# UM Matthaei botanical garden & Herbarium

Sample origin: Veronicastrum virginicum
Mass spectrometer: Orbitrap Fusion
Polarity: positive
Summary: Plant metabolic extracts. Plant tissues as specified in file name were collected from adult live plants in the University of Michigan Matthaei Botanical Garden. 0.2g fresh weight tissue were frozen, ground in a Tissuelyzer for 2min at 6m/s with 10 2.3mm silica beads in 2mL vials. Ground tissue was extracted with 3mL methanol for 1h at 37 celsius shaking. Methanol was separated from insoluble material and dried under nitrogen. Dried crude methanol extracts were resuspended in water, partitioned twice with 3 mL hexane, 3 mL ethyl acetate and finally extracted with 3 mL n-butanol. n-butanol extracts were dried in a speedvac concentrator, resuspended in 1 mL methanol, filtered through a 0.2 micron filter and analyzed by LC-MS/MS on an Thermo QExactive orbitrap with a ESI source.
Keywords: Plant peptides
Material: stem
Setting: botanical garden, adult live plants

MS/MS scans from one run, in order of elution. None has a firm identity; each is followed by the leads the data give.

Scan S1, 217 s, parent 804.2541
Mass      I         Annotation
163.0387  100       C9H7O3+
325.0913  53        C15H17O8+
295.0796  11
169.0492  4
ID: Best ion formula, uncertain: C34H46NO21+. Estimated probability 0.84.

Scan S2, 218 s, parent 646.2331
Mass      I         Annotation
121.0284  100       C7H5O2+
267.0858  30        C13H15O6+
249.0752  12        C13H13O5+
ID: Ion C28H40NO16+, likely [M+NH4]+ of C28H36O16; structure open. Estimated probability 0.86.

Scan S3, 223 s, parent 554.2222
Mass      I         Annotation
272.1038  100       C16H16O4+•
273.1118  91        C16H17O4+
211.0963  29        C11H15O4+
241.0858  11        C15H13O3+
85.0286   10        C4H5O2+
375.1420  8
203.0700  8         C12H11O3+
339.1212  7
311.1270  6         C19H19O4+
263.0914  5         C14H15O5+
357.1314  4
213.0909  4
179.0698  3
334.7003  3
ID: Best ion formula, uncertain: C26H36NO12+. Estimated probability 0.78.

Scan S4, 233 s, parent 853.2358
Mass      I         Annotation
853.2371  100       precursor
436.6505  42
436.1488  29        C23H25NaO7+•
91.0546   18        C7H7+
85.0290   14        C4H5O2+
71.0498   10        C4H7O+
363.1177  9         C29H15+
437.1510  7
327.0739  7
747.6786  7
455.1217  7
129.0542  7         C6H9O3+
456.1270  6         C20H24O12+•
224.8195  4
501.1635  3
163.0388  3         C9H7O3+
247.2339  3
289.7960  3
126.8359  3
ID: Best ion formula, uncertain: C36H46NaO22+. This ion alone may not settle the call. Estimated probability 0.72.

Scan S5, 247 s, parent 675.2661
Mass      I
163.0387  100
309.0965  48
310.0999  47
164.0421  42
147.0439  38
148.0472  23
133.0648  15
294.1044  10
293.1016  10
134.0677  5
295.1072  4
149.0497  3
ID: Ranked ion formulas (unconfirmed): C35H39N4O10+ 0.11.

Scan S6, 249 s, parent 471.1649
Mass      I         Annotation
325.1067  100       C19H17O5+ (loss of C6H10O4)
133.0284  58        C8H5O2+
175.0388  54        C10H7O3+
163.0388  29        C9H7O3+
149.0596  28        C9H9O2+
165.0544  26        C9H9O3+
162.0547  17
201.0544  15        C12H9O3+
293.0801  12        C18H13O4+ (loss of C7H14O5)
307.0957  10        C19H15O4+ (loss of C6H12O5)
150.0675  9
309.1662  9
111.0442  9         C6H7O2+
163.0583  8
261.0536  7         C17H9O3+
265.0864  6         C17H13O3+
161.0589  6         C10H9O2+
292.0721  6
177.0545  6         C10H9O3+
233.0586  6
83.0496   6         C5H7O+
137.0596  5         C8H9O2+
ID: Best ion formula, uncertain: C25H27O9+. Estimated probability 0.85.

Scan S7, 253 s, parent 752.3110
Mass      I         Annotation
327.1219  100       C19H19O5+
163.0751  67        C10H11O2+
161.0595  63        C10H9O2+
131.0490  51        C9H7O+
187.0751  32        C12H11O2+
137.0596  25        C8H9O2+
179.0701  14        C10H11O3+
217.0852  14        C13H13O3+
309.1102  11
175.0752  7         C11H11O2+
151.0750  7         C9H11O2+
297.1117  6         C18H17O4+
147.0435  6         C9H7O2+
489.1898  6
119.0493  6         C8H7O+
311.1268  6         C19H19O4+
133.0643  5         C9H9O+
205.0853  5         C12H13O3+
307.0957  5         C19H15O4+
519.2016  4
206.0932  4
177.0544  4         C10H9O3+
ID: Ion C36H50NO16+, likely [M+NH4]+ of C36H46O16; structure open. Class: Lignan glycosides. Estimated probability 0.86.

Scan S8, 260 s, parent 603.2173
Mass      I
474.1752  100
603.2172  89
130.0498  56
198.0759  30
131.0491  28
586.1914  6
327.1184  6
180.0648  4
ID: Losses from the precursor: C5H7NO3 to 474.1752. Fragments with one fitting formula: 130.0498 C5H8NO3+. Ranked ion formulas (unconfirmed): C29H35N2O12+ 0.32.
